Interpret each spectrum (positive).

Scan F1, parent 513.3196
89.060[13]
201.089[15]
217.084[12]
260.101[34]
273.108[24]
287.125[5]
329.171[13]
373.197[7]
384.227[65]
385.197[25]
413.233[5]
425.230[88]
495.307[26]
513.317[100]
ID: Best ion formula, uncertain: C29H46NaO6+. Another ion of the same compound would help confirm this. Eluted at 345 s.
Peaks: 201.089 C11H14NaO2+ | 217.084 C11H14NaO3+ | 287.125 C15H20NaO4+ | 329.171 C18H26NaO4+ | 373.197 C20H30NaO5+ | 413.233 C23H34NaO5+ | 425.230 C24H34NaO5+ | 495.307 C29H44NaO5+ | 513.317 precursor

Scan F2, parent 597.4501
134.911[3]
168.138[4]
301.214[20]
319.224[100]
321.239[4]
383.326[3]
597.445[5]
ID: Ranked ion formulas (unconfirmed): C33H61N2O7+ (92% of fragment height). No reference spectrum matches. Eluted at 418 s.

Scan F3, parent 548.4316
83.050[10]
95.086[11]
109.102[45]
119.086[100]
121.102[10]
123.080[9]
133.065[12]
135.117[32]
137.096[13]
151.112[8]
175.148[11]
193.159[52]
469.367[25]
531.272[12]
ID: Best ion formula, uncertain: C33H58NO5+. Eluted at 352 s.
Peaks: 83.050 C5H7O+ | 95.086 C7H11+ | 109.102 C8H13+ | 119.086 C9H11+ | 121.102 C9H13+ | 123.080 C8H11O+ | 133.065 C9H9O+ | 135.117 C10H15+ | 137.096 C9H13O+ | 151.112 C10H15O+ | 175.148 C13H19+ | 193.159 C13H21O+ | 469.367 C31H49O3+

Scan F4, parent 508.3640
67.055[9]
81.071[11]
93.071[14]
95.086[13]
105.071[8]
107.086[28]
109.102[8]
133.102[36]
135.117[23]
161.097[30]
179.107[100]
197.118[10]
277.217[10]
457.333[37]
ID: Best ion formula, uncertain: C29H50NO6+. Eluted at 345 s.
Peaks: 67.055 C5H7+ | 81.071 C6H9+ | 93.071 C7H9+ | 95.086 C7H11+ | 105.071 C8H9+ | 107.086 C8H11+ | 109.102 C8H13+ | 133.102 C10H13+ | 135.117 C10H15+ | 161.097 C11H13O+ | 179.107 C11H15O2+ | 197.118 C11H17O3+ | 277.217 C18H29O2+

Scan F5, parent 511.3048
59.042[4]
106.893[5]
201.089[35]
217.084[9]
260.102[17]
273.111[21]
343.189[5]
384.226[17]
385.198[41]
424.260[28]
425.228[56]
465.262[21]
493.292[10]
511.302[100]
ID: Losses from the precursor: C2H6O to 465.262. Ranked ion formulas (unconfirmed): C24H48O9P+ (89% of fragment height); C29H44NaO6+ (89% of fragment height). If right, neutral C24H47O9P, [M+H]+. Under C24H48O9P+: peaks explained: 493.292 C24H46O8P+, 465.262 C22H42O8P+, 425.228 C19H38O8P+, 385.198 C16H34O8P+, 343.189 C14H32O7P+, 273.111 C9H22O7P+, 217.084 C6H18O6P+, 201.089 C6H18O5P+. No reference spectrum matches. Eluted at 330 s.

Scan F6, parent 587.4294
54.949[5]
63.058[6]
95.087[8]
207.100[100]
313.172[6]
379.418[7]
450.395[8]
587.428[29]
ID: Best ion formula, uncertain: C34H60NaO6+. Another ion of the same compound would help confirm this. Eluted at 432 s.
Peaks: 95.087 C7H11+ | 207.100 C10H16NaO3+ | 587.428 precursor

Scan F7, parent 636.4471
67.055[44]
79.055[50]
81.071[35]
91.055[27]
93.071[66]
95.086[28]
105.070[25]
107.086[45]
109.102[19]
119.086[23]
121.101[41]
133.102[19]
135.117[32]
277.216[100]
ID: Best ion formula, uncertain: C36H62NO8+. Eluted at 351 s.
Peaks: 67.055 C5H7+ | 79.055 C6H7+ | 81.071 C6H9+ | 91.055 C7H7+ | 93.071 C7H9+ | 95.086 C7H11+ | 105.070 C8H9+ | 107.086 C8H11+ | 109.102 C8H13+ | 119.086 C9H11+ | 121.101 C9H13+ | 133.102 C10H13+ | 135.117 C10H15+ | 277.216 C18H29O2+

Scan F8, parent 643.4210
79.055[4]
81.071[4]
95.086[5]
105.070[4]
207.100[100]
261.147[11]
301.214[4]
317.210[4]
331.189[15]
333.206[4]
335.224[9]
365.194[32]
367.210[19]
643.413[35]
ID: Best ion formula, uncertain: C36H60NaO8+. Another ion of the same compound would help confirm this. Eluted at 364 s.
Peaks: 79.055 C6H7+ | 81.071 C6H9+ | 95.086 C7H11+ | 207.100 C10H16NaO3+ | 261.147 C14H22NaO3+ | 331.189 C18H28NaO4+ | 335.224 C20H31O4+ | 365.194 C18H30NaO6+ | 367.210 C18H32NaO6+ | 643.413 precursor

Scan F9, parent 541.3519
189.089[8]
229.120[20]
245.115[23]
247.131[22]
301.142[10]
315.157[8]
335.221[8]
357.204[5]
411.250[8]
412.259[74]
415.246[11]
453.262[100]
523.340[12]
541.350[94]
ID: Losses from the precursor: H2O to 523.340. Ranked ion formulas (unconfirmed): C28H49N2O8+ (100% of fragment height). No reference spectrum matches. Eluted at 334 s.

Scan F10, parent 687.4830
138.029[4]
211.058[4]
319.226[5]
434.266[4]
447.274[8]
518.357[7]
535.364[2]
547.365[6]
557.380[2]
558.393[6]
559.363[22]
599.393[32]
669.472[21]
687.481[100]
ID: Losses from the precursor: H2O to 669.472. Ranked ion formulas (unconfirmed): C39H68NaO8+ (100% of fragment height). If right, neutral C39H68O8, [M+Na]+. Under C39H68NaO8+: fragments: 669.472 C39H66NaO7+, 599.393 C34H56NaO7+, 559.363 C31H52NaO7+, 557.380 C32H54NaO6+, 211.058 C8H12NaO5+. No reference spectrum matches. Eluted at 391 s.

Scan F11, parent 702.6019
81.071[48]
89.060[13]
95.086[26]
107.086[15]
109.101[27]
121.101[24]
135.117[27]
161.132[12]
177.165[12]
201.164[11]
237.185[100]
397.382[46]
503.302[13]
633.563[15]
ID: Best ion formula, uncertain: C44H80NO5+. Eluted at 433 s.
Ranked candidates for C44H76O5 [M+NH4]+: Iristectorene B, CCCCCCCCCCCCCC(=O)OCCCC1C(=C(C)C=O)CCC(C)(O)C1(C)CCC=C(C)C(O)CC=C(C)CCC=C(C)C 14% | not listed 86%
Peaks: 81.071 C6H9+ | 95.086 C7H11+ | 107.086 C8H11+ | 109.101 C8H13+ | 121.101 C9H13+ | 135.117 C10H15+ | 177.165 C13H21+ | 201.164 C15H21+ | 237.185 C15H25O2+ | 397.382 C29H49+

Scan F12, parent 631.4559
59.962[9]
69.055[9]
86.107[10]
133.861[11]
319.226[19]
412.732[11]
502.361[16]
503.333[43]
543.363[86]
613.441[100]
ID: The ion is C36H64NaO7+. Another ion of the same compound would help confirm this. Eluted at 382 s.

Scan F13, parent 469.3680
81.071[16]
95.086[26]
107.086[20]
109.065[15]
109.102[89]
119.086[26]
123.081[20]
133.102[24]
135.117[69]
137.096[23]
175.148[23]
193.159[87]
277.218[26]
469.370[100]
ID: Best ion formula, uncertain: C31H49O3+. Eluted at 350 s.
Peaks: 81.071 C6H9+ | 95.086 C7H11+ | 107.086 C8H11+ | 109.065 C7H9O+ | 109.102 C8H13+ | 119.086 C9H11+ | 123.081 C8H11O+ | 133.102 C10H13+ | 135.117 C10H15+ | 137.096 C9H13O+ | 175.148 C13H19+ | 193.159 C13H21O+ | 277.218 C18H29O2+ | 469.370 precursor

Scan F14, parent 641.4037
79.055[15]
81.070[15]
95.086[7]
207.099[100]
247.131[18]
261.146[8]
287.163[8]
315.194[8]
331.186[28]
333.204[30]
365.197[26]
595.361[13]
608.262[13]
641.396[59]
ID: Losses from the precursor: C2H6O to 595.361. Low-mass fragments fit 95.086 C7H11+, 81.070 C6H9+, 79.055 C6H7+. Ranked ion formulas (unconfirmed): C33H57N2O10+ (92% of fragment height). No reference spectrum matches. Eluted at 349 s.

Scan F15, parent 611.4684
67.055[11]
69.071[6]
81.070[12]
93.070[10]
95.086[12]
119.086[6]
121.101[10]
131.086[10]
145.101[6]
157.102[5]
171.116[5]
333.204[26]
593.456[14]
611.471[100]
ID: Best ion formula, uncertain: C39H63O5+. This scan alone may not settle the call. Eluted at 380 s.
Peaks: 67.055 C5H7+ | 69.071 C5H9+ | 81.070 C6H9+ | 93.070 C7H9+ | 95.086 C7H11+ | 119.086 C9H11+ | 121.101 C9H13+ | 131.086 C10H11+ | 145.101 C11H13+ | 157.102 C12H13+ | 593.456 C39H61O4+ | 611.471 precursor

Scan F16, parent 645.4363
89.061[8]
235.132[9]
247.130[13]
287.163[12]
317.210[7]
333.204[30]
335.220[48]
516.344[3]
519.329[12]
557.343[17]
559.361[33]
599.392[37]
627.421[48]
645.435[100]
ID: Low-mass fragments fit 89.061 C4H9O2+. Often a marker: 89.061 (polyethylene glycol unit); isomers are possible. Ranked ion formulas (unconfirmed): C36H62NaO8+ (98% of fragment height). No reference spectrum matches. Eluted at 335 s.

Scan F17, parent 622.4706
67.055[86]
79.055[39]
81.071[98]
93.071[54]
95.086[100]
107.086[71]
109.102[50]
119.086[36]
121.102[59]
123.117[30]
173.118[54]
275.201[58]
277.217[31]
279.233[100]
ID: Low-mass fragments fit 123.117 C9H15+, 121.102 C9H13+, 119.086 C9H11+, 109.102 C8H13+, 107.086 C8H11+, 95.086 C7H11+, 93.071 C7H9+, 81.071 C6H9+, 79.055 C6H7+, 67.055 C5H7+. Ranked ion formulas (unconfirmed): C36H64NO7+ (100% of fragment height). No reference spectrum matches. Eluted at 365 s.

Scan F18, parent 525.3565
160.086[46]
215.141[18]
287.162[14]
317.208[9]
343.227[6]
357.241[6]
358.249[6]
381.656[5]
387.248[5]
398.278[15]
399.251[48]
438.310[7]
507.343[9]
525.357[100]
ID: Ranked ion formulas (unconfirmed): C28H49N2O7+ (86% of fragment height). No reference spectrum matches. Eluted at 352 s.

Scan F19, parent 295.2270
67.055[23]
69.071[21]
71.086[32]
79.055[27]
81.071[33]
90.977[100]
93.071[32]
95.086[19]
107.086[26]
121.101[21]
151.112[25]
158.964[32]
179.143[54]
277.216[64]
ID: C18H31O3+; most likely C18H30O3 as [M+H]+. No structure assigned. Eluted at 411 s.
Peaks: 67.055 C5H7+ | 69.071 C5H9+ | 71.086 C5H11+ | 79.055 C6H7+ | 81.071 C6H9+ | 93.071 C7H9+ | 95.086 C7H11+ | 107.086 C8H11+ | 121.101 C9H13+ | 151.112 C10H15O+ | 179.143 C12H19O+ | 277.216 C18H29O2+

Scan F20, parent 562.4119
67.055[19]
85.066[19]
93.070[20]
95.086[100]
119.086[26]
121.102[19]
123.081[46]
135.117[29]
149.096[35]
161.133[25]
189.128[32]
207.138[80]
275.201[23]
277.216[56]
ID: Ranked ion formulas (unconfirmed): C33H56NO6+ (97% of fragment height). Under C33H56NO6+: fragment formulas: 277.216 C18H29O2+, 275.201 C18H27O2+, 207.138 C13H19O2+, 189.128 C13H17O+, 161.133 C12H17+, 149.096 C10H13O+, 135.117 C10H15+, 123.081 C8H11O+, 121.102 C9H13+, 119.086 C9H11+, 95.086 C7H11+, 93.070 C7H9+, 85.066 C5H9O+, 67.055 C5H7+. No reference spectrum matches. Eluted at 318 s.

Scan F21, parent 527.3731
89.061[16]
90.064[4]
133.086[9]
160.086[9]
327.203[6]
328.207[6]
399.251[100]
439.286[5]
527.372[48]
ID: Best ion formula, uncertain: C33H51O5+. This spectrum alone may not be enough to confirm it. Eluted at 369 s.

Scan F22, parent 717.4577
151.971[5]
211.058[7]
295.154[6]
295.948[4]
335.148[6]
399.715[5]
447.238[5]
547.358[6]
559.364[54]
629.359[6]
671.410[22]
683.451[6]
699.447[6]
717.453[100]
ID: Losses from the precursor: H2O to 699.447. Ranked ion formulas (unconfirmed): C33H71N2O10P2+ (86% of fragment height); C36H65N2O12+ (81% of fragment height). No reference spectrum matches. Eluted at 335 s.

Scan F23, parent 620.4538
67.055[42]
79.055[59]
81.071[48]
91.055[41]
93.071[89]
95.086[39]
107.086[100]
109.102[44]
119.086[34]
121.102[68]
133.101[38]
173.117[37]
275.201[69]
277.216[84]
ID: Low-mass fragments fit 121.102 C9H13+, 119.086 C9H11+, 109.102 C8H13+, 107.086 C8H11+, 95.086 C7H11+, 93.071 C7H9+, 91.055 C7H7+, 81.071 C6H9+, 79.055 C6H7+, 67.055 C5H7+. Often a marker: 91.055 (benzyl or tropylium); isomers are possible. Ranked ion formulas (unconfirmed): C36H62NO7+ (100% of fragment height). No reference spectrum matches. Eluted at 350 s.

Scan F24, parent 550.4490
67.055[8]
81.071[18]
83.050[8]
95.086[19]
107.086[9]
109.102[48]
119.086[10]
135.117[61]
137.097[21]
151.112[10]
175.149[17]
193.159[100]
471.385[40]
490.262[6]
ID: Ranked ion formulas (unconfirmed): C33H60NO5+ (88% of fragment height). Under C33H60NO5+: fragment formulas: 471.385 C31H51O3+, 193.159 C13H21O+, 175.149 C13H19+, 151.112 C10H15O+, 137.097 C9H13O+, 135.117 C10H15+, 119.086 C9H11+, 109.102 C8H13+, 107.086 C8H11+, 95.086 C7H11+, 83.050 C5H7O+, 81.071 C6H9+, 67.055 C5H7+. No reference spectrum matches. Eluted at 368 s.

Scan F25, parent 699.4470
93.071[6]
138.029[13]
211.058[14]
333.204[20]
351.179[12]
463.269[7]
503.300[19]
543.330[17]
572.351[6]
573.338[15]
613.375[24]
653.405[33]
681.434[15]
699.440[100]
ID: Losses from the precursor: H2O to 681.434, C2H6O to 653.405. Low-mass fragments fit 93.071 C7H9+. Ranked ion formulas (unconfirmed): C39H64NaO9+ (96% of fragment height); C36H63N2O11+ (96% of fragment height). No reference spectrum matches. Eluted at 366 s.

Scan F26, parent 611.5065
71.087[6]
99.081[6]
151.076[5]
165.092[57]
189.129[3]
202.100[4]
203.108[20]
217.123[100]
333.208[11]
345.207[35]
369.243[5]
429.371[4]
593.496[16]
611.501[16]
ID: Best ion formula, uncertain: C40H67O4+. Eluted at 438 s.
Peaks: 71.087 C5H11+ | 99.081 C6H11O+ | 151.076 C9H11O2+ | 165.092 C10H13O2+ | 203.108 C13H15O2+ | 217.123 C14H17O2+ | 333.208 C20H29O4+ | 345.207 C21H29O4+ | 369.243 C24H33O3+ | 593.496 C40H65O3+ | 611.501 precursor

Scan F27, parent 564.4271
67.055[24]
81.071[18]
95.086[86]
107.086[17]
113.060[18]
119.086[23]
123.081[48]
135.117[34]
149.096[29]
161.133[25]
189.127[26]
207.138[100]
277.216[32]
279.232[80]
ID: Best ion formula, uncertain: C33H58NO6+. Eluted at 334 s.
Peaks: 67.055 C5H7+ | 81.071 C6H9+ | 95.086 C7H11+ | 107.086 C8H11+ | 113.060 C6H9O2+ | 119.086 C9H11+ | 123.081 C8H11O+ | 135.117 C10H15+ | 149.096 C10H13O+ | 161.133 C12H17+ | 189.127 C13H17O+ | 207.138 C13H19O2+ | 277.216 C18H29O2+ | 279.232 C18H31O2+

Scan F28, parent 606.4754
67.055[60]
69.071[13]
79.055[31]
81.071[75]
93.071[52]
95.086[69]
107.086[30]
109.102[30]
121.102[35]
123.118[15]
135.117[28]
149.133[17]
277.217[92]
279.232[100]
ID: Best ion formula, uncertain: C36H64NO6+. Another ion of the same compound would help confirm this. Eluted at 406 s.
Peaks: 67.055 C5H7+ | 69.071 C5H9+ | 79.055 C6H7+ | 81.071 C6H9+ | 93.071 C7H9+ | 95.086 C7H11+ | 107.086 C8H11+ | 109.102 C8H13+ | 121.102 C9H13+ | 123.118 C9H15+ | 135.117 C10H15+ | 149.133 C11H17+ | 277.217 C18H29O2+ | 279.232 C18H31O2+

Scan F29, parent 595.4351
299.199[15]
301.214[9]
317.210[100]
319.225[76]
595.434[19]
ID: C36H60NaO5+; most likely C36H60O5 as [M+Na]+. No structure assigned. Eluted at 408 s.
Peaks: 299.199 C18H28NaO2+ | 301.214 C18H30NaO2+ | 317.210 C18H30NaO3+ | 319.225 C18H32NaO3+ | 595.434 precursor

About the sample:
Sample origin: Alocasia macrorrhizos
MS platform: Q Exactive
Preparation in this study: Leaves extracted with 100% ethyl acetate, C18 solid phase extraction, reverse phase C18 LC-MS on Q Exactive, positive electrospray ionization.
Material: leaves
Extract: ethyl acetate (100%)
Method: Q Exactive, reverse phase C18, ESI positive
Study: sdiv ecometabolomics toydataset
